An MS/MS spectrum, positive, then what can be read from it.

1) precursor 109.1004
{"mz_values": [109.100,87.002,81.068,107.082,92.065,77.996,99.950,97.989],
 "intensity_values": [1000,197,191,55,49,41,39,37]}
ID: The ion is C8H13+. A better scan would help confirm this. Retention 2.0 min.

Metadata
Sample origin: Citrus sinensis
Acquired on: maXis 4G
Sample: extract: ethanol (100%); material: leaf
Data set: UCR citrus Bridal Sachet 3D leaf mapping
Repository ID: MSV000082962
